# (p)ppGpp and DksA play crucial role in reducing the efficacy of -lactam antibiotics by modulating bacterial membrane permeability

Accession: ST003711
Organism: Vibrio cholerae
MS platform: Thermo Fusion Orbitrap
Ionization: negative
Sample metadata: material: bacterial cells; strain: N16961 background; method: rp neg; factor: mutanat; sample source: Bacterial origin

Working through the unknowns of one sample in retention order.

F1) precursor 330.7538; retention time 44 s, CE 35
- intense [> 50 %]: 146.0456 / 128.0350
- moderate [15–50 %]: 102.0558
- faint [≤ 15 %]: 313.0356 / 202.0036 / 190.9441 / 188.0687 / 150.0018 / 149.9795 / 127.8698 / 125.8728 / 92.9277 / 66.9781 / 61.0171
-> Likely inorganic or metal-containing ion. This scan alone may not settle the call. (p = 0.78) The spectrum may be mixed.

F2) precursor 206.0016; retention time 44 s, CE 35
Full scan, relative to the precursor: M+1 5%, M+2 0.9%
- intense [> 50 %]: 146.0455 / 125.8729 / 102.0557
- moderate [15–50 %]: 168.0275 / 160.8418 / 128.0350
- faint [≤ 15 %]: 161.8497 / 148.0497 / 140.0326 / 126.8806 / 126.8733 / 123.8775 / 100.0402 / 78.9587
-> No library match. No formula scored well.

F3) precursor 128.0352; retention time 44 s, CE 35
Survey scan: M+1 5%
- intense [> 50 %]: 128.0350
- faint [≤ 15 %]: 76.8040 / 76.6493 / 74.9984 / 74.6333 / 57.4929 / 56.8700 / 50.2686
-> The ion is C5H6NO3-. Another ion of the same compound would help confirm this.

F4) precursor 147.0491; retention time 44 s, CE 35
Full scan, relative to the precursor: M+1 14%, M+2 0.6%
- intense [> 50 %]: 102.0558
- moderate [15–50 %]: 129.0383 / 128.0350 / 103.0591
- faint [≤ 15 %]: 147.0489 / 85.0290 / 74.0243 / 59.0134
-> [M-H]- of C5H9NO4, probably glutamic acid, NC(CCC(=O)O)C(=O)O. The selected precursor is its M+1 isotope peak. (p = 0.81)

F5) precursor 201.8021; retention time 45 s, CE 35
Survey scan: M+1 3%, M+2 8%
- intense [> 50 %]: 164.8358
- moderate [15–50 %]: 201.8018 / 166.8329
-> Likely inorganic or metal-containing ion. This scan alone may not settle the call. (p = 0.78)

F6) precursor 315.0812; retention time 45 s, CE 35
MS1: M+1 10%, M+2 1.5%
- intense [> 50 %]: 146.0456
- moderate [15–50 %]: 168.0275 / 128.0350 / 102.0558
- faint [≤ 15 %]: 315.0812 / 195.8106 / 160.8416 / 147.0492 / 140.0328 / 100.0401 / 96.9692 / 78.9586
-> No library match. No formula scored well.

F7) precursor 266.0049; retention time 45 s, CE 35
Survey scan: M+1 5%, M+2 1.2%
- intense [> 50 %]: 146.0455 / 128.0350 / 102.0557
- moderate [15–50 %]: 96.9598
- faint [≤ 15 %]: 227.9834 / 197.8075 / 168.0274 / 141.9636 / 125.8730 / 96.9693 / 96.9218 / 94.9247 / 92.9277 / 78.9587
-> Best ion formula, uncertain: C5H10NNaO8P-. Class: Carboxylic acids and derivatives. Another ion of the same compound would help confirm this. (p = 0.70).
Peak formulas, by exact mass: 146.0455: C5H8NO4-; 128.0350: C5H6NO3-; 102.0557: C4H8NO2-; 96.9693: H2O4P-; 78.9587: O3P-

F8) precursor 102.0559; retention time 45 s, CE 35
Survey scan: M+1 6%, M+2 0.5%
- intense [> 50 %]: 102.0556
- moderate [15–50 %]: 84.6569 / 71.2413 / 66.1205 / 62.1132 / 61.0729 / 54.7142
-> The ion is C4H8NO2-. Possibly formed in the source. Much of the strong signal is not assigned to this ion.

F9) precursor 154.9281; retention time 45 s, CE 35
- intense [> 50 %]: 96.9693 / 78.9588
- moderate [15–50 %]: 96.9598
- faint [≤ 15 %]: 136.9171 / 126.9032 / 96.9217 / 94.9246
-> Likely inorganic or metal-containing ion. (p = 0.80)

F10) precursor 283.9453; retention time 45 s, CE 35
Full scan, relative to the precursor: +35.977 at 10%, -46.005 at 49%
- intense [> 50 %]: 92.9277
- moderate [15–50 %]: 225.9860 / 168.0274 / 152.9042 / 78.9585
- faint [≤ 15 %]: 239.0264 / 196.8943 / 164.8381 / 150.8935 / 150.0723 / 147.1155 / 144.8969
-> Likely inorganic or metal-containing ion. (p = 0.80)

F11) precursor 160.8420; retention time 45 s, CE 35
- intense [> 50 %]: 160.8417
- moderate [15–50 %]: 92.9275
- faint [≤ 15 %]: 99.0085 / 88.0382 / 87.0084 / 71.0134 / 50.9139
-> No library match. No formula scored well.

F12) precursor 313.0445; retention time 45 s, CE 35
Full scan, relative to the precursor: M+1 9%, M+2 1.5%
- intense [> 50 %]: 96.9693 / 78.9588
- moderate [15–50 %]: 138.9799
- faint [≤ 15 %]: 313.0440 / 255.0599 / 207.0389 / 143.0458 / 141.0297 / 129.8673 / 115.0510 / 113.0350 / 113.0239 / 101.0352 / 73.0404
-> Tentatively Phosphoribosyl-N-formylglycineamide, O=CNCC(=O)NC1OC(COP(=O)(O)O)C(O)C1O (C8H15N2O9P, [M-H]-). (p = 0.67).
Peak formulas, by exact mass: 313.0440: precursor; 138.9799: C2H4O5P-; 96.9693: H2O4P-; 78.9588: O3P-
Ranked candidates for C8H15N2O9P [M-H]-: Phosphoribosyl-N-formylglycineamide, O=CNCC(=O)NC1OC(COP(=O)(O)O)C(O)C1O: 0.67; O=CNCC(=O)NC1OCC(O)C(O)C1OP(=O)(O)O: 0.03; other: 0.30

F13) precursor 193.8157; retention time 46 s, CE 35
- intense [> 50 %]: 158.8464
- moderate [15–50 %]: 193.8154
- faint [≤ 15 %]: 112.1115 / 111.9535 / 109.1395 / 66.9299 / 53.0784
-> Likely inorganic or metal-containing ion. (p = 0.65)

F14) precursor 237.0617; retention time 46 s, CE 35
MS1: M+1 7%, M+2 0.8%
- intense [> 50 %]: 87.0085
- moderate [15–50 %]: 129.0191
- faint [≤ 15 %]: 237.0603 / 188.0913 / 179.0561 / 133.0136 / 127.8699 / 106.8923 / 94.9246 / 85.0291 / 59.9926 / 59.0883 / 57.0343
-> Tentatively O=C(O)C(=O)CC(O)C(O)C(O)C(O)CO (C8H14O8, [M-H]-). (p = 0.52).
Peak formulas, by exact mass: 237.0603: precursor; 129.0191: C5H5O4-; 87.0085: C3H3O3-; 85.0291: C4H5O2-
Ranked candidates for C8H14O8 [M-H]-: O=C(O)C(=O)CC(O)C(O)C(O)C(O)CO: 0.52; 3-Deoxy-manno-oct-2-ulosonic acid, O=C(O)C1(O)CC(O)C(O)C(C(O)CO)O1: 0.26; other: 0.22

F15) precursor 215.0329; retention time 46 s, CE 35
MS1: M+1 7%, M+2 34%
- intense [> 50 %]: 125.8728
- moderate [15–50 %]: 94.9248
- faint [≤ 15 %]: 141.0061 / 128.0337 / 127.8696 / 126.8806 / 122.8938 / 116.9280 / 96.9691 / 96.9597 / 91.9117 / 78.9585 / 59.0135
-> Likely inorganic or metal-containing ion. (p = 0.80)
